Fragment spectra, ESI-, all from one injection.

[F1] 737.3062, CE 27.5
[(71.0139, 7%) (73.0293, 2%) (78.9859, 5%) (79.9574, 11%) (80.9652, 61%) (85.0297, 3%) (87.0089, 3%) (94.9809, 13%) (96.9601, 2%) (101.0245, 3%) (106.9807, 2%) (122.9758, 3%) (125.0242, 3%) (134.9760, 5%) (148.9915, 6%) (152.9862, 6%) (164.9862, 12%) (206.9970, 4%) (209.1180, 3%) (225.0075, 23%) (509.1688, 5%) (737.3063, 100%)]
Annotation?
Best ion formula, uncertain: C33H53O16S-.

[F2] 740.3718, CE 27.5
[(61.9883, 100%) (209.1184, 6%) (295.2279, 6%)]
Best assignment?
Formula candidates: C33H58NO17- (score 0.83, explains 95%).

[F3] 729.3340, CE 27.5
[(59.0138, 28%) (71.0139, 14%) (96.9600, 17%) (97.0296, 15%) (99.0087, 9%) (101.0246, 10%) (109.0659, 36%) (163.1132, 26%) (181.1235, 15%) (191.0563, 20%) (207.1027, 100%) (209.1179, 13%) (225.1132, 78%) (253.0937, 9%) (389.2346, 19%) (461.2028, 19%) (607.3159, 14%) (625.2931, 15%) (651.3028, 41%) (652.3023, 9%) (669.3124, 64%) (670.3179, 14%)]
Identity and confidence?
Best ion formula, uncertain: C35H53O16-.

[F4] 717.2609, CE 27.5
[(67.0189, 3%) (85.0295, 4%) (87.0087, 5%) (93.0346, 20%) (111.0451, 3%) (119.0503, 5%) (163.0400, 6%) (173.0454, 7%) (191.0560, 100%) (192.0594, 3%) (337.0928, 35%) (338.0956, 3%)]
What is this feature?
Fragments with one fitting formula: 93.0346 C6H5O-, 87.0087 C3H3O3-. Possible markers: 93.0346 (phenolate).

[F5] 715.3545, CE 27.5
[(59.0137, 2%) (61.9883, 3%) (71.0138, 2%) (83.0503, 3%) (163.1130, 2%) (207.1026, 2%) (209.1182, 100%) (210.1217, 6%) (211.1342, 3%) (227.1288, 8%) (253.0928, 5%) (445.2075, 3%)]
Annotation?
Unassigned.

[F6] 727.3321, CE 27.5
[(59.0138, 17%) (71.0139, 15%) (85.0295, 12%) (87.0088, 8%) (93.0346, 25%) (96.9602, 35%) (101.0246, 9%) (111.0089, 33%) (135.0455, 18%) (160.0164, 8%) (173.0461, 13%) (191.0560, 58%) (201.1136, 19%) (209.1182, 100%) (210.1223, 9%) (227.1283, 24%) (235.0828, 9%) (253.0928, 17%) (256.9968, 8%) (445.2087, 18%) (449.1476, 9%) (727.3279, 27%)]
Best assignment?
Fragments with one fitting formula: 111.0089 C5H3O3-, 93.0346 C6H5O-, 59.0138 C2H3O2-. Possible markers: 93.0346 (phenolate).

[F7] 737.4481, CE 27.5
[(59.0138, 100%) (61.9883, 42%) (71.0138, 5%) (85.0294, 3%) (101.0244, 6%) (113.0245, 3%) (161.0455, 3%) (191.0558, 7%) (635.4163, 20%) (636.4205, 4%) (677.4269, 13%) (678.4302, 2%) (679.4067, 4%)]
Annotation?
Mass differences fit C2H4O2 to 677.4269. Best ion formula, uncertain: C40H65O12-.

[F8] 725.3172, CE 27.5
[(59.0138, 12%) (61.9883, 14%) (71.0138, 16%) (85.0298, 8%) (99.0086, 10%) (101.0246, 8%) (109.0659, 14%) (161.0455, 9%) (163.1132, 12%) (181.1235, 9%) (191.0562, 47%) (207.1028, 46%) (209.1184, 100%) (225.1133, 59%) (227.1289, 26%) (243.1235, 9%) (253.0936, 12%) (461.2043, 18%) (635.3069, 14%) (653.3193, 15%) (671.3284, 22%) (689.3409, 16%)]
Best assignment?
Mass differences fit HCl to 689.3409. Fragments with one fitting formula: 109.0659 C7H9O-, 71.0138 C3H3O2-, 59.0138 C2H3O2-.

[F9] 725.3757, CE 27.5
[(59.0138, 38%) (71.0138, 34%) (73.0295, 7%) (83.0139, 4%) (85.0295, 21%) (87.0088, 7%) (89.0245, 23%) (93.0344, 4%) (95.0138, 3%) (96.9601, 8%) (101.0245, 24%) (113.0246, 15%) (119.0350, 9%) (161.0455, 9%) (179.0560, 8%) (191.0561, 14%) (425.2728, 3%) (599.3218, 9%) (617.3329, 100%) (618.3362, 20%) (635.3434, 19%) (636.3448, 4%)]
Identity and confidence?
Best ion formula, uncertain: C37H57O14-.

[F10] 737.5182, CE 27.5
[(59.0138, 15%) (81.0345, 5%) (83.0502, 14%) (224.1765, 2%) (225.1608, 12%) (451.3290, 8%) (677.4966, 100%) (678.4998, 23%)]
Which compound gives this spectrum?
Fragments with one fitting formula: 83.0502 C5H7O-, 59.0138 C2H3O2-.

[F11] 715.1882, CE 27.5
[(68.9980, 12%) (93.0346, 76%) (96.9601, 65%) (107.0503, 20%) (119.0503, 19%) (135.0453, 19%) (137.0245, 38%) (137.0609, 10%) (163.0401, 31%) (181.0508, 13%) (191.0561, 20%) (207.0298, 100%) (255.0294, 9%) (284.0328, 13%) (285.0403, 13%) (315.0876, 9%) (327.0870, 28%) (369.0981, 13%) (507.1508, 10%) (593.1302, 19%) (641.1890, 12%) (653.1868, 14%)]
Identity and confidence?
Mass differences fit C2H2O3 to 641.1890. Best ion formula, uncertain: C34H35O17-.

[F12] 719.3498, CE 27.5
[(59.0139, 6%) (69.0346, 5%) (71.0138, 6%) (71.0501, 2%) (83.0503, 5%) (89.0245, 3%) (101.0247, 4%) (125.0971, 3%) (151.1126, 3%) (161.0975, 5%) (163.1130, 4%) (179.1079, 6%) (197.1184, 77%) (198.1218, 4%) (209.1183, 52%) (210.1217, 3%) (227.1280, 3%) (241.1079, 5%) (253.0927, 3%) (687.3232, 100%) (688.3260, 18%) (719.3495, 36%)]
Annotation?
Best ion formula, uncertain: C34H55O16-.

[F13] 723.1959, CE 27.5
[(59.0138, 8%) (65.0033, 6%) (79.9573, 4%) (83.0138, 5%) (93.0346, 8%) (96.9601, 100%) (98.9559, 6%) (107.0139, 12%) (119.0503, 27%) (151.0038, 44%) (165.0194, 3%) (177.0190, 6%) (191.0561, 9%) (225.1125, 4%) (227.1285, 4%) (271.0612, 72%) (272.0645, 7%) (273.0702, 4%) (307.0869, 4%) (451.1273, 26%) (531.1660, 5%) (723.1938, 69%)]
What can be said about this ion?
Fragments with one fitting formula: 93.0346 C6H5O-, 59.0138 C2H3O2-.

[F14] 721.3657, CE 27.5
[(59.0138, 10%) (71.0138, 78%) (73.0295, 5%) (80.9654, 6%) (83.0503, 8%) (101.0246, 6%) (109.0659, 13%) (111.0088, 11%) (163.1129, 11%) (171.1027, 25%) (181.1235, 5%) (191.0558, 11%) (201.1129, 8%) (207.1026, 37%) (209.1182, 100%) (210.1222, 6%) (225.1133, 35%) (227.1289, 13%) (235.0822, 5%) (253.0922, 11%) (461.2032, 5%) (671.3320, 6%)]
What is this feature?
Fragments with one fitting formula: 171.1027 C9H15O3-, 109.0659 C7H9O-, 71.0138 C3H3O2-.

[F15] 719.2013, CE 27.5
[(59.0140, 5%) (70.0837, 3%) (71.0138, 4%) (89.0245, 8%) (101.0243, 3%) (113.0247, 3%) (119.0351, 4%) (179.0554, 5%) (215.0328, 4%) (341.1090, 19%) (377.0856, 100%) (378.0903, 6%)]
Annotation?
Fragments with one fitting formula: 89.0245 C3H5O3-, 59.0140 C2H3O2-.

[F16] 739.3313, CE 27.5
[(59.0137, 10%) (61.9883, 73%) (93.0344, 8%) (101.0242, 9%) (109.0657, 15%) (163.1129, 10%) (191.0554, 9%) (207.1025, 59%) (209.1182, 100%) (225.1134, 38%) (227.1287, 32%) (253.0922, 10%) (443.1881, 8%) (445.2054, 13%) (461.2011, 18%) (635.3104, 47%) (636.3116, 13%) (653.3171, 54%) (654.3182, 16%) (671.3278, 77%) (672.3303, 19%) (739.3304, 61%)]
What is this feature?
Fragments with one fitting formula: 163.1129 C11H15O-, 109.0657 C7H9O-, 59.0137 C2H3O2-.

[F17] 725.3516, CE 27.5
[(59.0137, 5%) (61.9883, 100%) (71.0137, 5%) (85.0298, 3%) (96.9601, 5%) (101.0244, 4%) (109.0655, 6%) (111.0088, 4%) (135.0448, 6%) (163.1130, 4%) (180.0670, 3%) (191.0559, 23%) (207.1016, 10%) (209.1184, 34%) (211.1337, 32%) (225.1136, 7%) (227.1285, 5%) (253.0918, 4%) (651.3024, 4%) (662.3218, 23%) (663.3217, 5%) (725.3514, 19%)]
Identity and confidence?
Best ion formula, uncertain: C34H58ClO14-. Some main peaks are unassigned, so the spectrum may be mixed.

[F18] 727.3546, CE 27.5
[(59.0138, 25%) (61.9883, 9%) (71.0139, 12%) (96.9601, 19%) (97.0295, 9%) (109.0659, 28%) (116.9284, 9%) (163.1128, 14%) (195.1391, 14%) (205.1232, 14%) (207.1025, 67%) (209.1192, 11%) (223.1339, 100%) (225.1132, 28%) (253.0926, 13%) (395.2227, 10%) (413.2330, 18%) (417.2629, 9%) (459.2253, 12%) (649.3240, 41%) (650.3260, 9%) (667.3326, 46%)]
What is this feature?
Fragments with one fitting formula: 163.1128 C11H15O-, 109.0659 C7H9O-, 59.0138 C2H3O2-.

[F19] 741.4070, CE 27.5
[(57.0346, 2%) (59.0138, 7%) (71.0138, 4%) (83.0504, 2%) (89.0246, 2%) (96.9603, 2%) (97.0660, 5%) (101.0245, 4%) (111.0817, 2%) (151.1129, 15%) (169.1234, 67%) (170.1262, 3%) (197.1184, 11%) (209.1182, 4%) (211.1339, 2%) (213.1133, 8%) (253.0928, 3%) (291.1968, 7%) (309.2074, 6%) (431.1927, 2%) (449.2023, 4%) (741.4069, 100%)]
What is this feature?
C38H61O14-; most likely C38H62O14 as [M-H]-. No structure assigned.

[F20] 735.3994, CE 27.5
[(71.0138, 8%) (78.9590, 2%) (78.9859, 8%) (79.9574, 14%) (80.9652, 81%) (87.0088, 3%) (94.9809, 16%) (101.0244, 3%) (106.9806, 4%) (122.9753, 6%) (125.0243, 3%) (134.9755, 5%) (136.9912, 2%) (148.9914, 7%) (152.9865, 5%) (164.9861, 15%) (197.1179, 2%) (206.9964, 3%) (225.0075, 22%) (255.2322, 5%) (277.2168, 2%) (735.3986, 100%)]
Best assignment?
C36H63O13S-; most likely C36H64O13S as [M-H]-. No structure assigned. Likely class: Glycerolipids.

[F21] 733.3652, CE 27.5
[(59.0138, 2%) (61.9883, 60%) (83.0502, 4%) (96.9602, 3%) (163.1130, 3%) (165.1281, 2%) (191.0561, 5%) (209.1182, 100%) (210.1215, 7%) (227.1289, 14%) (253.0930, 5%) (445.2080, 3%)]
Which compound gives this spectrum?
Best ion formula, uncertain: C35H57O16-.

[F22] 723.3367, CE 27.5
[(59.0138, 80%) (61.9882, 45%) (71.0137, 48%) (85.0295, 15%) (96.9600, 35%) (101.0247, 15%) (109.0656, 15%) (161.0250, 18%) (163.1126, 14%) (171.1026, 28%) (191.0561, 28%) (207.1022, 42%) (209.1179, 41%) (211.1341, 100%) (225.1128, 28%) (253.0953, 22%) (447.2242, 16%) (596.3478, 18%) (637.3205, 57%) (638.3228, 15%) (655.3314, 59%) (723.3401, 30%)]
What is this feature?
Fragments with one fitting formula: 171.1026 C9H15O3-, 71.0137 C3H3O2-, 59.0138 C2H3O2-.

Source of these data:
Study organism: Gardenia jasminoides
MS platform: Q Exactive
Dataset: Reference metabolome of Gardenia jasminoides, several tissues, redundant spectra removed
